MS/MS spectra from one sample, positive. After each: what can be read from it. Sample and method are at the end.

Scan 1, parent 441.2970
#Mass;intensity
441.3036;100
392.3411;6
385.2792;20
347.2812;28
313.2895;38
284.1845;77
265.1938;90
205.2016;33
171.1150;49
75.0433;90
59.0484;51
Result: Low-mass fragments fit 75.0433 C3H7O2+, 59.0484 C3H7O+. No formula scored well. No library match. Elutes at 1079 s.

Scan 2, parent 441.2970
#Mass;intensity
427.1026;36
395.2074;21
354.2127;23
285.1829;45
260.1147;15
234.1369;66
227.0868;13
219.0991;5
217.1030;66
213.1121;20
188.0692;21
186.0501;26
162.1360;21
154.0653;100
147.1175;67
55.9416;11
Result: Ion formula probably C26H42NaO4+. This scan alone may not settle the call. Elutes at 1079 s.

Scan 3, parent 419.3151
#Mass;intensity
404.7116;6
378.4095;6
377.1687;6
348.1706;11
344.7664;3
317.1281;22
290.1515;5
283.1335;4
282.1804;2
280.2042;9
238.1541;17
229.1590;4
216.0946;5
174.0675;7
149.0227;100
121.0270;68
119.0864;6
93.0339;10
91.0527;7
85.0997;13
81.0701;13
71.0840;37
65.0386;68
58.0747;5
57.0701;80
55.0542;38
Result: [M+H]+ of C26H42O4; a weak lead is Diisononyl phthalate, CC(C)CCCCCCOC(=O)c1ccccc1C(=O)OCCCCCCC(C)C or something close to it. Likely class: Benzene and substituted derivatives. (p = 0.57). Elutes at 1080 s.
Chance of each structure for C26H42O4 [M+H]+: 57% Diisononyl phthalate, CC(C)CCCCCCOC(=O)c1ccccc1C(=O)OCCCCCCC(C)C | 6% CC(C)CCCCCCCOC(=O)c1ccccc1C(=O)OCCCCCC(C)C | 5% Dinonyl phthalate, CCCCCCCCCOC(=O)c1ccccc1C(=O)OCCCCCCCCC | 5% Bis(3,5,5-trimethylhexyl) phthalate, CC(CCOC(=O)c1ccccc1C(=O)OCCC(C)CC(C)(C)C)CC(C)(C)C | 4% CC(C)CCCCCCCCOC(=O)c1ccccc1C(=O)OCCCCC(C)C | 23% not listed
Fragment ions: 55.0542 C4H7+ | 57.0701 C4H9+ | 65.0386 C5H5+ | 81.0701 C6H9+ | 93.0339 C6H5O+ | 119.0864 C9H11+ | 149.0227 C8H5O3+

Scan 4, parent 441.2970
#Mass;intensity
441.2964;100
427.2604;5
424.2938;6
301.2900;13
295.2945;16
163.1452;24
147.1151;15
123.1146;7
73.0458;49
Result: Ion formula probably C26H42NaO4+. This scan alone may not settle the call. Elutes at 1080 s.

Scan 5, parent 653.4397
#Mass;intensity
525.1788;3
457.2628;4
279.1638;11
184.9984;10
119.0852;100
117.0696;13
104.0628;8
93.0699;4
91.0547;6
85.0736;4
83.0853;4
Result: Low-mass fragments fit 119.0852 C9H11+, 117.0696 C9H9+, 91.0547 C7H7+. No formula scored well. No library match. Elutes at 1080 s.

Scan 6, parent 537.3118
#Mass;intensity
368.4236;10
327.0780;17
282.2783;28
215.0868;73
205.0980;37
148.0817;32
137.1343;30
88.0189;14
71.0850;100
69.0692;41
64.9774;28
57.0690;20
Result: Low-mass fragments fit 71.0850 C5H11+, 69.0692 C5H9+, 57.0690 C4H9+. No formula scored well. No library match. Elutes at 1081 s.

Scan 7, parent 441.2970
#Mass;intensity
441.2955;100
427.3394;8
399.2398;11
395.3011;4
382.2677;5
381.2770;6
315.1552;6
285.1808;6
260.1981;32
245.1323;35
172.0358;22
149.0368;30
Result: Ion formula probably C26H42NaO4+. This scan alone may not settle the call. Elutes at 1082 s.

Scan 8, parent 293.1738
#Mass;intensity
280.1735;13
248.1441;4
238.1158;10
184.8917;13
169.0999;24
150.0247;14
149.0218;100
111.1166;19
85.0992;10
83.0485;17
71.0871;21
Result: Ion formula probably C17H25O4+. This scan alone may not settle the call. Some main peaks are unassigned, so the spectrum may be mixed. Elutes at 1083 s.

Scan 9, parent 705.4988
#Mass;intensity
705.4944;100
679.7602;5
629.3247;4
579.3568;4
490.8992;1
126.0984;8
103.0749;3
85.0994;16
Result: Ion formula probably C45H70O4P+. Elutes at 1083 s.

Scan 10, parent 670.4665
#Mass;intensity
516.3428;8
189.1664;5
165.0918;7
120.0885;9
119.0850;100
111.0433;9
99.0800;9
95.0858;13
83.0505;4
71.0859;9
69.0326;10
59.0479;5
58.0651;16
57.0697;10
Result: Low-mass fragments fit 165.0918 C10H13O2+, 119.0850 C9H11+, 95.0858 C7H11+, 71.0859 C5H11+, 58.0651 C3H8N+, 57.0697 C4H9+. No formula scored well. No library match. Elutes at 1084 s.

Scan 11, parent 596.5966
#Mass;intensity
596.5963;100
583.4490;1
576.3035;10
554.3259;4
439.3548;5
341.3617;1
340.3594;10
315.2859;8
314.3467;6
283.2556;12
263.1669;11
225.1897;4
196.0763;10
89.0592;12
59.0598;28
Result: Ion formula probably C38H78NO3+. This scan alone may not settle the call. Elutes at 1084 s.

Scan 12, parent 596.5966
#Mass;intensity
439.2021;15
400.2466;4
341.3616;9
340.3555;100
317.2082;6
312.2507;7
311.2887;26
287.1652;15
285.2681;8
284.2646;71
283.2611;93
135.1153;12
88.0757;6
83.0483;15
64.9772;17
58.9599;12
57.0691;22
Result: Composition C38H78NO3+; not identified further. This scan alone may not settle the call. (p = 0.97). Elutes at 1084 s.
Fragment ions: 57.0691 C4H9+ | 83.0483 C5H7O+ | 283.2611 C18H35O2+ | 340.3555 C22H46NO+

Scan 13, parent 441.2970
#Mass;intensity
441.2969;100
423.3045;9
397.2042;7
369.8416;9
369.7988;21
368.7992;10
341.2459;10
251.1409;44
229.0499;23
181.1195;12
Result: Ion formula probably C26H42NaO4+. This scan alone may not settle the call. Elutes at 1084 s.

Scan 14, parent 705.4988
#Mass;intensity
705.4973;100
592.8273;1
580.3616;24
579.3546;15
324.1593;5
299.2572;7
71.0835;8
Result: Ion formula probably C45H70O4P+. This scan alone may not settle the call. Elutes at 1085 s.

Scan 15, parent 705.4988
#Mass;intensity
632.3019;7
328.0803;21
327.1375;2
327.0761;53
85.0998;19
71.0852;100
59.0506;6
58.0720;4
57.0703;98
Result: Ion formula probably C45H70O4P+. This scan alone may not settle the call. (p = 0.71). Elutes at 1085 s.
Chance of each structure for C45H69O4P [M+H]+: 5% tris(4-nonylphenyl) phosphate, CCCCCCCCCc1ccc(OP(=O)(Oc2ccc(CCCCCCCCC)cc2)Oc2ccc(CCCCCCCCC)cc2)cc1 | 5% tris(2-nonylphenyl) phosphate, CCCCCCCCCc1ccccc1OP(=O)(Oc1ccccc1CCCCCCCCC)Oc1ccccc1CCCCCCCCC | 90% not listed
Fragment ions: 57.0703 C4H9+ | 71.0852 C5H11+ | 327.0761 C18H16O4P+

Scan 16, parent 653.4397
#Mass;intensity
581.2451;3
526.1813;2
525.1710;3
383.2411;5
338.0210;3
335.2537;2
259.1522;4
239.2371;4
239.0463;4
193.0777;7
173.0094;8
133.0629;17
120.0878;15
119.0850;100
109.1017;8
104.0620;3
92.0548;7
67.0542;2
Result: Low-mass fragments fit 119.0850 C9H11+, 109.1017 C8H13+. No formula scored well. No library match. Elutes at 1085 s.

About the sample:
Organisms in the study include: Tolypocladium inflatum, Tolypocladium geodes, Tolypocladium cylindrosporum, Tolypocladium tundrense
Mass spectrometer: 6545 Q-TOF LC/MS
Preparation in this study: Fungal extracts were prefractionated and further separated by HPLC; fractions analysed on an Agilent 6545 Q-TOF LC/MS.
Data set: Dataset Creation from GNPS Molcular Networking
